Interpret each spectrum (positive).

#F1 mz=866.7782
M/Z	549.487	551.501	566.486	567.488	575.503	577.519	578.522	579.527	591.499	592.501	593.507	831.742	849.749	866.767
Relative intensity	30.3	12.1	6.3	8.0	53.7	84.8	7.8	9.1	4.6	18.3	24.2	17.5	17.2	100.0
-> C53H104NO7+; most likely C53H100O7 as [M+NH4]+. No structure assigned. RT 563 s.
Peaks: 549.487 C35H65O4+; 551.501 C35H67O4+; 577.519 C37H69O4+; 831.742 C53H99O6+ (H2O + NH3 lost); 849.749 C53H101O7+ (NH3 lost)

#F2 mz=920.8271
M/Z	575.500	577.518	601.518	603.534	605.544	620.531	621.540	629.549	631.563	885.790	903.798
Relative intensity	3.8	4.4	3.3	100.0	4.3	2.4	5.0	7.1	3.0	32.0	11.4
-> Tentative composition C57H110NO7+. RT 576 s.
Peaks: 577.518 C37H69O4+; 603.534 C39H71O4+; 885.790 C57H105O6+ (H2O + NH3 lost); 903.798 C57H107O7+ (NH3 lost)

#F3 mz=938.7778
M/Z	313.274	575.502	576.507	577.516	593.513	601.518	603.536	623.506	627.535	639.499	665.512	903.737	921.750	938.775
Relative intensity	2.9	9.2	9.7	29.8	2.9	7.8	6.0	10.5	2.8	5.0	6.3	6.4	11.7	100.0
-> Mass differences fit NH3 to 921.750. No confident formula. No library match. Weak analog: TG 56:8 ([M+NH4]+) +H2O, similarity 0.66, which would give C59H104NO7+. RT 574 s.

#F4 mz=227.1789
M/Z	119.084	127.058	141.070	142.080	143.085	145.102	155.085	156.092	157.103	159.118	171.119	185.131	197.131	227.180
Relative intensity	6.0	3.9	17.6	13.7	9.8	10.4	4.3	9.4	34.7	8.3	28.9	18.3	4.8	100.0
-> Tentative composition C17H23+. The call may need more than this one scan. RT 544 s.

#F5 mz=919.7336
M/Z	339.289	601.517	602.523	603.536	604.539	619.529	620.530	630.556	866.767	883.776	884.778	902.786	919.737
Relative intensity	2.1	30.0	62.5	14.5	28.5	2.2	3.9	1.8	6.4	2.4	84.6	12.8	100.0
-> The ion is C57H100NaO7+. This ion alone may not settle the call. RT 564 s.

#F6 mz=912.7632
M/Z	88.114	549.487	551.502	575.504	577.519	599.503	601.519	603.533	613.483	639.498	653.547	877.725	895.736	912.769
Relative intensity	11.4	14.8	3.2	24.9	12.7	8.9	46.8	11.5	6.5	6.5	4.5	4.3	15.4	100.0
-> Tentative composition C57H102NO7+. RT 582 s.
Peaks: 549.487 C35H65O4+; 551.502 C35H67O4+; 575.504 C37H67O4+; 577.519 C37H69O4+; 599.503 C39H67O4+; 601.519 C39H69O4+; 603.533 C39H71O4+; 613.483 C39H65O5+; 639.498 C41H67O5+; 653.547 C43H73O4+; 877.725 C57H97O6+ (H2O + NH3 lost); 895.736 C57H99O7+ (NH3 lost); 912.769 C57H102NO7+ precursor

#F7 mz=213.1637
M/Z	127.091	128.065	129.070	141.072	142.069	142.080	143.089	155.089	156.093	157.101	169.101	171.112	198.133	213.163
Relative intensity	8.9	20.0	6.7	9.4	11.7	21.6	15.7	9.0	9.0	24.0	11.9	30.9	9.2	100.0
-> Tentative composition C16H21+. RT 517 s.

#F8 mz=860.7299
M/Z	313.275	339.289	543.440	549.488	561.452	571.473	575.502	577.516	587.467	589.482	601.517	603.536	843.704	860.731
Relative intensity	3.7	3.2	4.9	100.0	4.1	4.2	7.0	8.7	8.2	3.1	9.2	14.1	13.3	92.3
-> Tentative composition C53H98NO7+. RT 556 s.
Peaks: 543.440 C35H59O4+; 549.488 C35H65O4+; 561.452 C35H61O5+; 571.473 C37H63O4+; 575.502 C37H67O4+; 577.516 C37H69O4+; 587.467 C37H63O5+; 601.517 C39H69O4+; 603.536 C39H71O4+; 843.704 C53H95O7+ (NH3 lost); 860.731 C53H98NO7+ precursor

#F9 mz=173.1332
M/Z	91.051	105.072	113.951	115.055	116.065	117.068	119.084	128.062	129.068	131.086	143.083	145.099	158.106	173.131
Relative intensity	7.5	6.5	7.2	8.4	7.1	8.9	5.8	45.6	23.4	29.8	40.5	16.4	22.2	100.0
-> Mass differences fit C3H6 to 131.086, C5H8 to 105.072. Fragments with one fitting formula: 131.086 C10H11+, 115.055 C9H7+. No confident formula. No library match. RT 543 s.

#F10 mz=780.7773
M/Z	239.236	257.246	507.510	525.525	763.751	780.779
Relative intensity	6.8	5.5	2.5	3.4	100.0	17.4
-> C50H102NO4+; most likely C50H98O4 as [M+NH4]+. No structure assigned. RT 652 s.
Possible structures for C50H98O4 [M+NH4]+ (probability): 18-hexadecanoyloxyoctadecyl hexadecanoate, CCCCCCCCCCCCCCCC(=O)OCCCCCCCCCCCCCCCCCCOC(=O)CCCCCCCCCCCCCCC, p=0.19; CCCCCCCCCCCCCCCC(=O)OCCCCCCCCCCCCCCCCCCCCCCCCCCCCCCCCCC(=O)O (in silico), p=0.05; CCCCCCCCCCCCCCCCOC(=O)CCCCCCCCCCC(CCCCCC)OC(=O)CCCCCCCCCCCCCCC (in silico), p=0.03; none of these, p=0.73
Peaks: 239.236 C16H31O+; 257.246 C16H33O2+; 763.751 C50H99O4+ (NH3 lost); 780.779 C50H102NO4+ precursor

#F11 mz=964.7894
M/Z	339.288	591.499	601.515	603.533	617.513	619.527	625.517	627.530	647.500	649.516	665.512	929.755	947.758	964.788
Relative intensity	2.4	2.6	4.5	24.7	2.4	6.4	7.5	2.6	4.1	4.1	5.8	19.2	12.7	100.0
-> Mass differences fit H2O + NH3 to 929.755. No confident formula. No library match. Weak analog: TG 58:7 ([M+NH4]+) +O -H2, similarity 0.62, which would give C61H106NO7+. RT 560 s.

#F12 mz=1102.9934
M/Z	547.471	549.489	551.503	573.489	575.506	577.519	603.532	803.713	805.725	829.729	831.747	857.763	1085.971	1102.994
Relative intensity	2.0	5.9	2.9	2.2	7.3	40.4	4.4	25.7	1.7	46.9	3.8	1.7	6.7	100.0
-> Tentative composition C69H132NO8+. RT 666 s.
Peaks: 803.713 C51H95O6+; 829.729 C53H97O6+; 831.747 C53H99O6+; 1085.971 C69H129O8+ (NH3 lost); 1102.994 C69H132NO8+ precursor

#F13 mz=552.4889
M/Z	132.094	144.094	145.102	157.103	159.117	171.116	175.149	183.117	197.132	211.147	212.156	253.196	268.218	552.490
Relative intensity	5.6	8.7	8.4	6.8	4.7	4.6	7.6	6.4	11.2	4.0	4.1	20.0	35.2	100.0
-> Fragments with one fitting formula: 171.116 C13H15+, 159.117 C12H15+, 145.102 C11H13+. No confident formula. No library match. RT 568 s.

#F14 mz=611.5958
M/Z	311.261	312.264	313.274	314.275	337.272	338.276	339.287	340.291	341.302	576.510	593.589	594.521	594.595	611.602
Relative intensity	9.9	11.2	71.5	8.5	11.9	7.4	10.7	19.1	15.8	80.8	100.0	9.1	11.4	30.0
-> Tentative composition C39H79O4+. RT 555 s.
Peaks: 313.274 C19H37O3+; 593.589 C39H77O3+ (H2O lost); 611.602 C39H79O4+ precursor

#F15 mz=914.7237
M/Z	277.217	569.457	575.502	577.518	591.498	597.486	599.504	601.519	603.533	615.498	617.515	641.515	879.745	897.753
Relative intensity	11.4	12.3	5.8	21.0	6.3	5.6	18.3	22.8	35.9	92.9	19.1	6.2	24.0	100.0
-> Tentative composition C59H96NO6+. RT 567 s.
Peaks: 277.217 C18H29O2+; 569.457 C37H61O4+; 575.502 C37H67O4+; 577.518 C37H69O4+; 591.498 C37H67O5+; 597.486 C39H65O4+; 599.504 C39H67O4+; 601.519 C39H69O4+; 603.533 C39H71O4+; 615.498 C39H67O5+; 617.515 C39H69O5+; 641.515 C41H69O5+

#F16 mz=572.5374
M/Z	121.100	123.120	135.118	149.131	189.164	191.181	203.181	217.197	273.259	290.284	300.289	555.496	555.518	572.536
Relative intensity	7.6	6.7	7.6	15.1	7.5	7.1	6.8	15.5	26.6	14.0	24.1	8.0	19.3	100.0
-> Fragments with one fitting formula: 135.118 C10H15+. No confident formula. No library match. RT 550 s.

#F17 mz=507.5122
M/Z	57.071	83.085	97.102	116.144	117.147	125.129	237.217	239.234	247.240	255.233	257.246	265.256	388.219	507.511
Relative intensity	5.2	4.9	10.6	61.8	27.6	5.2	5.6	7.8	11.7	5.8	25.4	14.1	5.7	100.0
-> The ion is C34H67O2+. This ion alone may not settle the call. RT 578 s.

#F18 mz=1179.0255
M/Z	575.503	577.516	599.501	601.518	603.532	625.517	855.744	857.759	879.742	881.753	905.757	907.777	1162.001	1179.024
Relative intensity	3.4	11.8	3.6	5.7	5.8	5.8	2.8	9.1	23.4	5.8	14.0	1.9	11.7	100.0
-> Tentative composition C75H136NO8+. The call may need more than this one scan. RT 661 s.
Peaks: 855.744 C55H99O6+; 857.759 C55H101O6+; 879.742 C57H99O6+; 881.753 C56H99NO6+•; 905.757 C59H101O6+; 907.777 C59H103O6+; 1162.001 C75H133O8+ (NH3 lost); 1179.024 C75H136NO8+ precursor

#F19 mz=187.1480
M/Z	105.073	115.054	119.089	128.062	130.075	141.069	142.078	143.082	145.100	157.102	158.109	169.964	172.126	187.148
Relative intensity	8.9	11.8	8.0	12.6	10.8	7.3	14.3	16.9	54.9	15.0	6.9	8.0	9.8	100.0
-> Tentative composition C14H19+. The call may need more than this one scan. RT 543 s.

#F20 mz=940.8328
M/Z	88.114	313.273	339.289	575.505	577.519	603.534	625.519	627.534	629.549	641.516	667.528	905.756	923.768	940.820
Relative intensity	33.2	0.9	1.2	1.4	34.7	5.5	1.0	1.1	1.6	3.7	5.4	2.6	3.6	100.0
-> C60H110NO6+; most likely C60H106O6 as [M+NH4]+. No structure assigned. RT 597 s.
Peaks: 577.519 C37H69O4+; 603.534 C39H71O4+; 629.549 C41H73O4+; 641.516 C41H69O5+

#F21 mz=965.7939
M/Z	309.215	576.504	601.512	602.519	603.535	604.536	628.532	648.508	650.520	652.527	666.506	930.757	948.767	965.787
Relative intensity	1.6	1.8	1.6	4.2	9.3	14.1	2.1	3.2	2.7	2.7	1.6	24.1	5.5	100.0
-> Tentative composition C61H106NO7+. What was isolated is the M+1 isotope of that ion. RT 552 s.

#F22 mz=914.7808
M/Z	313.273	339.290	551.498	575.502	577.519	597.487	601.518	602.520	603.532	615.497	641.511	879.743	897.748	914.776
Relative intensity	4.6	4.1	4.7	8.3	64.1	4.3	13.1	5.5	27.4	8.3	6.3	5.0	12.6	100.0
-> Tentative composition C57H104NO7+. RT 582 s.
Peaks: 313.273 C19H37O3+; 339.290 C21H39O3+; 575.502 C37H67O4+; 577.519 C37H69O4+; 597.487 C39H65O4+; 601.518 C39H69O4+; 603.532 C39H71O4+; 615.497 C39H67O5+; 641.511 C41H69O5+; 879.743 C57H99O6+ (H2O + NH3 lost); 914.776 C57H104NO7+ precursor

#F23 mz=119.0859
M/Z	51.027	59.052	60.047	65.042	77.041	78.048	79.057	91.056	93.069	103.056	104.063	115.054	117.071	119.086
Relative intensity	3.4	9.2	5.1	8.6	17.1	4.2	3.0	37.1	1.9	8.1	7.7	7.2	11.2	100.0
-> The ion is C9H11+. Possibly formed in the source. RT 542 s.

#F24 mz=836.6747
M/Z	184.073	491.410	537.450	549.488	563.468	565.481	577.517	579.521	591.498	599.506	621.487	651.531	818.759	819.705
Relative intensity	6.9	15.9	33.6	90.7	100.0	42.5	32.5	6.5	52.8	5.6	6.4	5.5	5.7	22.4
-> Tentative composition C53H90NO6+. RT 554 s.
Peaks: 491.410 C31H55O4+; 537.450 C33H61O5+; 549.488 C35H65O4+; 563.468 C35H63O5+; 565.481 C35H65O5+; 577.517 C37H69O4+; 591.498 C37H67O5+; 599.506 C39H67O4+; 621.487 C41H65O4+

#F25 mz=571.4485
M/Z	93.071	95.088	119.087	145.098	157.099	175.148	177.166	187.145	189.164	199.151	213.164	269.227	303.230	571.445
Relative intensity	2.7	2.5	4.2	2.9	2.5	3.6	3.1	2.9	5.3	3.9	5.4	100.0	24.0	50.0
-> Likely VAE 18:2, CCCCCC=CCC=CCCCCCCCC(=O)OCC=C(C)C=CC=C(C)C=CC1=C(C)CCCC1(C)C or a close isomer (C38H60O2, [M+Na]+). Class: Fatty Acyls. RT 525 s.
Possible structures for C38H60O2 [M+Na]+ (probability): VAE 18:2, CCCCCC=CCC=CCCCCCCCC(=O)OCC=C(C)C=CC=C(C)C=CC1=C(C)CCCC1(C)C, p=0.75; CCCCCC=CCC=CCCCCCCC(CC=C(C)C=CC=C(C)C=CC1=C(C)CCCC1(C)C)C(=O)O, p=0.03; none of these, p=0.22
Peaks: 189.164 C14H21+; 213.164 C16H21+; 269.227 C20H29+; 303.230 C18H32NaO2+; 571.445 C38H60NaO2+ precursor

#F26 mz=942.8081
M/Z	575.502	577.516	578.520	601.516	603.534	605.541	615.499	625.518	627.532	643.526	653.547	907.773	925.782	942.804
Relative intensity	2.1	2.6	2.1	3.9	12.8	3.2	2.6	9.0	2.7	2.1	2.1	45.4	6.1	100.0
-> Mass differences fit NH3 to 925.782, H2O + NH3 to 907.773. No confident formula. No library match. RT 561 s.

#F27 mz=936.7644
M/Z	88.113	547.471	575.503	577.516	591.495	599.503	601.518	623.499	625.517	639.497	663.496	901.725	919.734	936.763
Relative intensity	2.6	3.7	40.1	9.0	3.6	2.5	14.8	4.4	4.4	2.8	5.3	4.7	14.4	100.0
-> Tentative composition C59H102NO7+. RT 577 s.
Peaks: 547.471 C35H63O4+; 575.503 C37H67O4+; 599.503 C39H67O4+; 601.518 C39H69O4+; 625.517 C41H69O4+; 639.497 C41H67O5+; 663.496 C43H67O5+; 901.725 C59H97O6+ (H2O + NH3 lost); 919.734 C59H99O7+ (NH3 lost); 936.763 C59H102NO7+ precursor

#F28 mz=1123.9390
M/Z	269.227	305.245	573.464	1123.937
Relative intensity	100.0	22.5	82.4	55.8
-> [2M+Na]+ of C38H62O2; a weak lead is VAE 18:1, CCCCCCCCC=CCCCCCCCC(=O)OCC=C(C)C=CC=C(C)C=CC1=C(C)CCCC1(C)C or something close to it. This ion alone may not settle the call. RT 547 s.
Peaks: 269.227 C20H29+; 305.245 C18H34NaO2+; 1123.937 C76H124NaO4+ precursor

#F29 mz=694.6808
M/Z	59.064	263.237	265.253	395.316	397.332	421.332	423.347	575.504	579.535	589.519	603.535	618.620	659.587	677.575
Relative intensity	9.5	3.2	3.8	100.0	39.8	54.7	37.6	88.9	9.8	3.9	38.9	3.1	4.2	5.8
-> Likely inorganic or metal-containing ion. A better scan would help confirm this. RT 521 s.

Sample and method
Species: Mus musculus
Method: positive mode
Material: liver tissue (pooled)
Treatment: 5% ethanol diet, 10 days
Genotype: control (shLacz adenovirus)
Data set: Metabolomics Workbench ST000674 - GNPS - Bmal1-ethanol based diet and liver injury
